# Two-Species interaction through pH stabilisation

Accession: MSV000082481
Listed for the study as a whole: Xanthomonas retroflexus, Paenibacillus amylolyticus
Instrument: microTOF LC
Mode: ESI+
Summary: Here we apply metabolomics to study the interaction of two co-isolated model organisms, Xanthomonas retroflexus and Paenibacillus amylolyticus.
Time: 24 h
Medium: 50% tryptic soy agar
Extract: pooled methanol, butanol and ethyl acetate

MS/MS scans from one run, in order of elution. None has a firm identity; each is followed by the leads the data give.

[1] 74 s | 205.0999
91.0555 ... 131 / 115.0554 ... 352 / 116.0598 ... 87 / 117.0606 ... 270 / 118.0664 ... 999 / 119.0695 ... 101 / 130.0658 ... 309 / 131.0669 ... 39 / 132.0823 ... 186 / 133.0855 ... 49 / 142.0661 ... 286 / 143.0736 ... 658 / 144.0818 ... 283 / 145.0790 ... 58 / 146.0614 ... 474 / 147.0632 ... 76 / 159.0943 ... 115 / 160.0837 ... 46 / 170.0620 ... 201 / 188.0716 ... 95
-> C11H13N2O2+; most likely C11H12N2O2 as [M+H]+. No structure assigned. Likely class: Indoles and derivatives. (p = 0.86).
Peaks: 91.0555 = C7H7+ | 115.0554 = C9H7+ | 118.0664 = C8H8N+ | 130.0658 = C9H8N+ | 132.0823 = C9H10N+ | 142.0661 = C10H8N+ | 144.0818 = C10H10N+ | 146.0614 = C9H8NO+ | 159.0943 = C10H11N2+ | 170.0620 = C11H8NO+ | 188.0716 = C11H10NO2+
Ranked candidates for C11H12N2O2 [M+H]+: Tryptophan, NC(Cc1c[nH]c2ccccc12)C(=O)O (0.16) | none of these (0.84)

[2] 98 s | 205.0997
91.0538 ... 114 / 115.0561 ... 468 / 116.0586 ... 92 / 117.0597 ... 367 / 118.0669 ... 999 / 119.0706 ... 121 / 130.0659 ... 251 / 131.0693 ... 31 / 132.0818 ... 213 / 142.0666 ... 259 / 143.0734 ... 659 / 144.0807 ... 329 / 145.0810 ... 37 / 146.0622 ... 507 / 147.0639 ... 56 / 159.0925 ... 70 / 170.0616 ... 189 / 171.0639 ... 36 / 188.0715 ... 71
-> C11H13N2O2+; most likely C11H12N2O2 as [M+H]+. No structure assigned. (p = 0.86).
Peaks: 91.0538 = C7H7+ | 115.0561 = C9H7+ | 118.0669 = C8H8N+ | 130.0659 = C9H8N+ | 132.0818 = C9H10N+ | 142.0666 = C10H8N+ | 144.0807 = C10H10N+ | 146.0622 = C9H8NO+ | 159.0925 = C10H11N2+ | 170.0616 = C11H8NO+ | 188.0715 = C11H10NO2+
Ranked candidates for C11H12N2O2 [M+H]+: Tryptophan, NC(Cc1c[nH]c2ccccc12)C(=O)O (0.16) | none of these (0.84)

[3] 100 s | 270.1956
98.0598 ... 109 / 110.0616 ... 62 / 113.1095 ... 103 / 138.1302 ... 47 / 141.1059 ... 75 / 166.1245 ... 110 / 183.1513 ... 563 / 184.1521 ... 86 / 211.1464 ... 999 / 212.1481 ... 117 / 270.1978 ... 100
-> C12H24N5O2+; most likely C12H23N5O2 as [M+H]+. No structure assigned. A better scan would help confirm this. (p = 0.70).
Peaks: 98.0598 = C5H8NO+ | 110.0616 = C6H8NO+ | 113.1095 = C6H13N2+ | 138.1302 = C9H16N+ | 166.1245 = C10H16NO+ | 183.1513 = C10H19N2O+ | 211.1464 = C11H19N2O2+
Ranked candidates for C12H23N5O2 [M+H]+: cyclo(L-Leu-Arg), CC(C)CC1NC(=O)C(CCCNC(=N)N)NC1=O (0.31) | CCC(C)C1NC(=O)C(CCCNC(=N)N)NC1=O (in silico) (0.04) | none of these (0.65)

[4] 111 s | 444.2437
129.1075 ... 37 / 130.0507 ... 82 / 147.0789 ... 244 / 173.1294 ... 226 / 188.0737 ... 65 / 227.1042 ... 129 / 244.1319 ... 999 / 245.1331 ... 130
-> C19H34N5O7+; most likely C19H33N5O7 as [M+H]+. No structure assigned. A better scan would help confirm this. (p = 0.88).
Peaks: 130.0507 = C5H8NO3+ | 147.0789 = C5H11N2O3+ | 173.1294 = C8H17N2O2+ | 188.0737 = C11H10NO2+ | 227.1042 = C10H15N2O4+
Ranked candidates for C19H33N5O7 [M+H]+: CCC(C)C(NC(=O)C(N)CO)C(=O)N1CCCC1C(=O)NC(CCC(N)=O)C(=O)O (in silico) (0.10) | CC(C)CC(NC(=O)C(N)CO)C(=O)N1CCCC1C(=O)NC(CCC(N)=O)C(=O)O (in silico) (0.05) | none of these (0.85)

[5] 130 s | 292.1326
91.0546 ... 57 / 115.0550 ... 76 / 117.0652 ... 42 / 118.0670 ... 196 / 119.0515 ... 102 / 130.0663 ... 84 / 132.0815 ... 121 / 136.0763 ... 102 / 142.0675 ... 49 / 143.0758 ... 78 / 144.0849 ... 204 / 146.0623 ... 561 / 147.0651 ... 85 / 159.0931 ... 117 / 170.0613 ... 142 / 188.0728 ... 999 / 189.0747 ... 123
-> Best ion formula, uncertain: C14H18N3O4+. A better scan would help confirm this. (p = 0.66).
Peaks: 91.0546 = C7H7+ | 115.0550 = C9H7+ | 117.0652 = C4H9N2O2+ | 118.0670 = C8H8N+ | 119.0515 = C8H7O+ | 130.0663 = C9H8N+ | 132.0815 = C9H10N+ | 136.0763 = C8H10NO+ | 142.0675 = C10H8N+ | 146.0623 = C9H8NO+ | 159.0931 = C10H11N2+ | 170.0613 = C11H8NO+ | 188.0728 = C11H10NO2+
Ranked candidates for C14H17N3O4 [M+H]+: NC(CO)C(=O)NC(Cc1c[nH]c2ccccc12)C(=O)O (0.15) | none of these (0.85)

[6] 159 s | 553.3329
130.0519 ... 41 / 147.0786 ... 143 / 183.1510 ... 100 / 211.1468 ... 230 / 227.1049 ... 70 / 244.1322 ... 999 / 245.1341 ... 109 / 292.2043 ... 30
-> Tentatively CC(C)CC(N)C(=O)N1CCCC1C(=O)NC(C(=O)N1CCCC1C(=O)NC(CCC(N)=O)C(=O)O)C(C)C or a related isomer (C26H44N6O7, [M+H]+). (p = 0.54).
Peaks: 130.0519 = C5H8NO3+ | 147.0786 = C5H11N2O3+ | 183.1510 = C10H19N2O+
Ranked candidates for C26H44N6O7 [M+H]+: CC(C)CC(N)C(=O)N1CCCC1C(=O)NC(C(=O)N1CCCC1C(=O)NC(CCC(N)=O)C(=O)O)C(C)C (0.54) | CCC(C)C(N)C(=O)N1CCCC1C(=O)NC(C(=O)N1CCCC1C(=O)NC(CCC(N)=O)C(=O)O)C(C)C (in silico) (0.07) | none of these (0.39)

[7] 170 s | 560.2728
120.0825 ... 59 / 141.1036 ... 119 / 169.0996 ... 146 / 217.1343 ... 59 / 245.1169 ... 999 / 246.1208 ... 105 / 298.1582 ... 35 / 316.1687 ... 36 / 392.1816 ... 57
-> Likely CC(N)C(=O)N1CCCC1C(=O)NC(Cc1ccccc1)C(=O)N1CCCC1C(=O)NC(CCC(=O)O)C(=O)O or a close isomer (C27H37N5O8, [M+H]+). (p = 0.76).
Peaks: 120.0825 = C8H10N+ | 141.1036 = C7H13N2O+ | 169.0996 = C8H13N2O2+ | 217.1343 = C13H17N2O+
Ranked candidates for C27H37N5O8 [M+H]+: CC(N)C(=O)N1CCCC1C(=O)NC(Cc1ccccc1)C(=O)N1CCCC1C(=O)NC(CCC(=O)O)C(=O)O (0.76) | none of these (0.24)

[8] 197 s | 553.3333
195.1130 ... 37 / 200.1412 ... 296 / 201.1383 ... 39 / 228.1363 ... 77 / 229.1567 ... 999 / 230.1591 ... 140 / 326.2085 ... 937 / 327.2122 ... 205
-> Tentatively CCC(C)C(NC(=O)C(N)CC(N)=O)C(=O)N1CCCC1C(=O)N1CCCC1C(=O)NC(CC(C)C)C(=O)O or a related isomer (C26H44N6O7, [M+H]+). Likely class: Polypeptides. A better scan would help confirm this. (p = 0.51).
Peaks: 200.1412 = C9H18N3O2+ | 228.1363 = C10H18N3O3+ | 229.1567 = C11H21N2O3+
Ranked candidates for C26H44N6O7 [M+H]+: CCC(C)C(NC(=O)C(N)CC(N)=O)C(=O)N1CCCC1C(=O)N1CCCC1C(=O)NC(CC(C)C)C(=O)O (0.29) | CCC(C)C(NC(=O)C1CCCN1C(=O)C1CCCN1C(=O)C(NC(=O)C(N)CC(N)=O)C(C)CC)C(=O)O (in silico) (0.04) | none of these (0.67)

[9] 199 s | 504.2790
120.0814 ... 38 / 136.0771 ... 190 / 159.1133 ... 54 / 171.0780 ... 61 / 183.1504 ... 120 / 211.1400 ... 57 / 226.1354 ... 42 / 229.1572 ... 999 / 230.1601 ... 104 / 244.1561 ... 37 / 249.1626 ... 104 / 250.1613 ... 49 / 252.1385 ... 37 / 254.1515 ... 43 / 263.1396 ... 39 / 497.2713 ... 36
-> C25H38N5O6+; most likely C25H37N5O6 as [M+H]+. No structure assigned. (p = 0.85).
Peaks: 136.0771 = C8H10NO+ | 159.1133 = C7H15N2O2+ | 171.0780 = C7H11N2O3+ | 183.1504 = C10H19N2O+ | 211.1400 = C6H19N4O4+ | 226.1354 = C14H16N3+ | 250.1613 = C18H20N+ | 254.1515 = C12H20N3O3+

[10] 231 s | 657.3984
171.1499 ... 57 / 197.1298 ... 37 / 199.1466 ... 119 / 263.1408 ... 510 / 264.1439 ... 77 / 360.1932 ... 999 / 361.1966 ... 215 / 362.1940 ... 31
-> Likely CC(C)C(N)C(=O)NC(C(=O)NC(C(=O)N1CCCC1C(=O)N1CCCC1C(=O)NC(Cc1ccccc1)C(=O)O)C(C)C)C(C)C or a close isomer (C34H52N6O7, [M+H]+). (p = 0.72).
Peaks: 171.1499 = C9H19N2O+ | 199.1466 = C10H19N2O2+ | 263.1408 = C14H19N2O3+
Ranked candidates for C34H52N6O7 [M+H]+: CC(C)C(N)C(=O)NC(C(=O)NC(C(=O)N1CCCC1C(=O)N1CCCC1C(=O)NC(Cc1ccccc1)C(=O)O)C(C)C)C(C)C (0.72) | none of these (0.28)

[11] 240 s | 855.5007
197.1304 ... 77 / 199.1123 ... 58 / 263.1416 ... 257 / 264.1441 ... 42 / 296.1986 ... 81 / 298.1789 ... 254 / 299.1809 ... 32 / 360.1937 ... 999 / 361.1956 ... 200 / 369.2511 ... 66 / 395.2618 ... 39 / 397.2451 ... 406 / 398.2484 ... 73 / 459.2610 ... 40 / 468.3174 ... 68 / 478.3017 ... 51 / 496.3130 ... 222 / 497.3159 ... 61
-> Tentatively CC(C)C(NC(=O)C(NC(=O)C1CCCN1C(=O)C(N)C(C)O)C(C)C)C(=O)NC(C(=O)N1CCCC1C(=O)N1CCCC1C(=O)NC(Cc1ccccc1)C(=O)O)C(C)C or a related isomer (C43H66N8O10, [M+H]+). (p = 0.61).
Peaks: 197.1304 = C10H17N2O2+ | 199.1123 = C14H15O+ | 296.1986 = C15H26N3O3+
Ranked candidates for C43H66N8O10 [M+H]+: CC(C)C(NC(=O)C(NC(=O)C1CCCN1C(=O)C(N)C(C)O)C(C)C)C(=O)NC(C(=O)N1CCCC1C(=O)N1CCCC1C(=O)NC(Cc1ccccc1)C(=O)O)C(C)C (0.61) | none of these (0.39)

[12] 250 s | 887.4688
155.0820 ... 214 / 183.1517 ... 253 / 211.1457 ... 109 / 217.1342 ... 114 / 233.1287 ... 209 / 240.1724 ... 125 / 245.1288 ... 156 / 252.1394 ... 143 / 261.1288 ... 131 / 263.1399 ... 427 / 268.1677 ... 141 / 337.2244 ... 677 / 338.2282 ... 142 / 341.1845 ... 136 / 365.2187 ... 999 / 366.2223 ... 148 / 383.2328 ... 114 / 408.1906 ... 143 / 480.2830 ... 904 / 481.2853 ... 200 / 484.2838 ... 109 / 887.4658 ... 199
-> C46H63N8O10+; most likely C46H62N8O10 as [M+H]+. No structure assigned. (p = 0.76).
Peaks: 155.0820 = C7H11N2O2+ | 183.1517 = C10H19N2O+ | 211.1457 = C11H19N2O2+ | 217.1342 = C13H17N2O+ | 240.1724 = C12H22N3O2+ | 252.1394 = C17H18NO+ | 268.1677 = C13H22N3O3+ | 887.4658 = precursor
Ranked candidates for C46H62N8O10 [M+H]+: CCC(C)C(NC(=O)C1CCCN1C(=O)CNC(=O)C1CCCN1C(=O)C(Cc1ccccc1)NC(=O)C1CCCN1C(=O)C(N)Cc1ccc(O)cc1)C(=O)N1CCCC1C(=O)O (0.30) | CC(C)CC(NC(=O)C1CCCN1C(=O)CNC(=O)C1CCCN1C(=O)C(Cc1ccccc1)NC(=O)C1CCCN1C(=O)C(N)Cc1ccc(O)cc1)C(=O)N1CCCC1C(=O)O (in silico) (0.03) | none of these (0.67)

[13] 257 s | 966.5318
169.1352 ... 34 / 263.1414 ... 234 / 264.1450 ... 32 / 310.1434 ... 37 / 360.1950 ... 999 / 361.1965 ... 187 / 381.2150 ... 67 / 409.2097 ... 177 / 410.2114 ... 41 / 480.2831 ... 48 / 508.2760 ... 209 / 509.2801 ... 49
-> Best ion formula, uncertain: C48H72N9O12+. A better scan would help confirm this. (p = 0.71)

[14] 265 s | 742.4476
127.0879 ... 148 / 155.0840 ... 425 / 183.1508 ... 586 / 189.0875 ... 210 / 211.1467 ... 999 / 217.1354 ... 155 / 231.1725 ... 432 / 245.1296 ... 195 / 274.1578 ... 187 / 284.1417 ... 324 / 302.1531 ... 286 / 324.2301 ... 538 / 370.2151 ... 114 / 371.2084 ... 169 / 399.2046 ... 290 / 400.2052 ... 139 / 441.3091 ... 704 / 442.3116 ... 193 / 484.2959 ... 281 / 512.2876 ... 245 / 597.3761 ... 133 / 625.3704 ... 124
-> Best ion formula, uncertain: C38H60N7O8+. A better scan would help confirm this. (p = 0.62).
Peaks: 127.0879 = C6H11N2O+ | 155.0840 = C7H11N2O2+ | 183.1508 = C10H19N2O+ | 211.1467 = C11H19N2O2+ | 217.1354 = C13H17N2O+ | 231.1725 = C11H23N2O3+ | 245.1296 = C14H17N2O2+
Ranked candidates for C38H59N7O8 [M+H]+: CCC(C)C(NC(=O)C(NC(=O)C1CCCN1C(=O)C(Cc1ccccc1)NC(=O)C1CCCN1C(=O)CN)C(C)CC)C(=O)NC(C(=O)O)C(C)C (0.23) | CCC(C)C(NC(=O)C1CCCN1C(=O)C(Cc1ccccc1)NC(=O)C1CCCN1C(=O)CN)C(=O)NC(CC(C)C)C(=O)NC(C(=O)O)C(C)C (0.06) | none of these (0.71)

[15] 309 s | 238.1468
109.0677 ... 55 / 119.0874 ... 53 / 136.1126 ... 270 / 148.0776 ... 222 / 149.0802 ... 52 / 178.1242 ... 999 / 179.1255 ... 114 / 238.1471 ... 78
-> C13H20NO3+; most likely C13H19NO3 as [M+H]+. No structure assigned. (p = 0.85).
Peaks: 119.0874 = C9H11+ | 136.1126 = C9H14N+ | 148.0776 = C9H10NO+ | 178.1242 = C11H16NO+ | 238.1471 = precursor

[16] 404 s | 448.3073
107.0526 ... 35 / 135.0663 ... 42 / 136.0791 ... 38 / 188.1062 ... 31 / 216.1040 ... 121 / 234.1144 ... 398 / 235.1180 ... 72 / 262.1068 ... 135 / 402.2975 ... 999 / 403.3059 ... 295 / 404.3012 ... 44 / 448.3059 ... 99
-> Best ion formula, uncertain: C26H42NO5+.

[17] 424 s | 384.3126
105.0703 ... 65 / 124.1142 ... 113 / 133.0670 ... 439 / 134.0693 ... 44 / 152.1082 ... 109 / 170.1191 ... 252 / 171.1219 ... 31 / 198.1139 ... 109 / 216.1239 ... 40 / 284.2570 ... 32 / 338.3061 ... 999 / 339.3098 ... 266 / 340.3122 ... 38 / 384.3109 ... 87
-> Best ion formula, uncertain: C22H42NO4+. (p = 0.75).
Peaks: 105.0703 = C8H9+ | 124.1142 = C8H14N+ | 133.0670 = C9H9O+ | 152.1082 = C9H14NO+ | 170.1191 = C9H16NO2+ | 198.1139 = C10H16NO3+ | 216.1239 = C10H18NO4+ | 338.3061 = C21H40NO2+ | 384.3109 = precursor

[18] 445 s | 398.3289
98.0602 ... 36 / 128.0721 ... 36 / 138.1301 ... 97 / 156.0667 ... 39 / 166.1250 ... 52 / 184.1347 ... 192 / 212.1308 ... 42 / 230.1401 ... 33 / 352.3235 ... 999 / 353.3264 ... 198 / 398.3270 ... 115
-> Best ion formula, uncertain: C23H44NO4+. (p = 0.75).
Peaks: 138.1301 = C9H16N+ | 166.1250 = C10H16NO+ | 184.1347 = C10H18NO2+ | 212.1308 = C11H18NO3+ | 352.3235 = C22H42NO2+ | 398.3270 = precursor

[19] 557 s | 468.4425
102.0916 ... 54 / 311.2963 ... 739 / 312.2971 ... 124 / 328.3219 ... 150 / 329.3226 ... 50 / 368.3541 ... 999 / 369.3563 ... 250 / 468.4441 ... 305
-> Tentatively CCCCCCCCCCCCCCCCCC(=O)OCCN1C(C)(C)CC(O)CC1(C)C or a related isomer (C29H57NO3, [M+H]+). Likely class: Fatty Acyls. (p = 0.63).
Peaks: 102.0916 = C5H12NO+ | 311.2963 = C20H39O2+ | 328.3219 = C20H42NO2+ | 368.3541 = C23H46NO2+ | 468.4441 = precursor
Ranked candidates for C29H57NO3 [M+H]+: CCCCCCCCCCCCCCCCCC(=O)OCCN1C(C)(C)CC(O)CC1(C)C (0.63) | none of these (0.37)

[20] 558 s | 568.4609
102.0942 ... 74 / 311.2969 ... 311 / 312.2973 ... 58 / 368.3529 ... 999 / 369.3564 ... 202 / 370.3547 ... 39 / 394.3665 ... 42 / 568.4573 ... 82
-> C33H62NO6+; most likely C33H61NO6 as [M+H]+. No structure assigned. (p = 0.88).
Peaks: 311.2969 = C20H39O2+ | 368.3529 = C23H46NO2+ | 394.3665 = C25H48NO2+ | 568.4573 = precursor
Ranked candidates for C33H61NO6 [M+H]+: CCCCCCCCCCCCCCCCCC(=O)OCCN1C(C)(C)CC(OC(=O)CCC(=O)O)CC1(C)C (in silico) (0.22) | none of these (0.78)

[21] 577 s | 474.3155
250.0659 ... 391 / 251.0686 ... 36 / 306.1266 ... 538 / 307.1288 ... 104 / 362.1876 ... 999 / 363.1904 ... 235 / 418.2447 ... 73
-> C28H45NO3P+; most likely C28H44NO3P as [M+H]+. No structure assigned. (p = 0.77).
Peaks: 306.1266 = C16H21NO3P+ | 362.1876 = C20H29NO3P+
Ranked candidates for C28H44NO3P [M+H]+: CC(C)(C)c1ccc(OP(N)(=O)Oc2ccc(C(C)(C)C)cc2C(C)(C)C)c(C(C)(C)C)c1 (in silico) (0.15) | none of these (0.85)

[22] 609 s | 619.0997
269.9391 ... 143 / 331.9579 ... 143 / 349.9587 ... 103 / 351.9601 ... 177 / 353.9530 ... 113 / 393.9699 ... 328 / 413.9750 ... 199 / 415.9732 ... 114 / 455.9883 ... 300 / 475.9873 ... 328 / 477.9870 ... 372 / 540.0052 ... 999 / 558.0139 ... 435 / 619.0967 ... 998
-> Reads as inorganic or metal-containing ion. A better scan would help confirm this. (p = 0.73)

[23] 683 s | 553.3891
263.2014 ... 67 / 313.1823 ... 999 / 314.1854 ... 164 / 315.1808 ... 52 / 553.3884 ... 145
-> C30H58NaO5S+; most likely C30H58O5S as [M+Na]+. No structure assigned. (p = 0.71).
Ranked candidates for C30H58O5S [M+Na]+: Didodecyl 3,3'-sulphinylbispropionate, CCCCCCCCCCCCOC(=O)CC[S+]([O-])CCC(=O)OCCCCCCCCCCCC (0.37) | none of these (0.63)
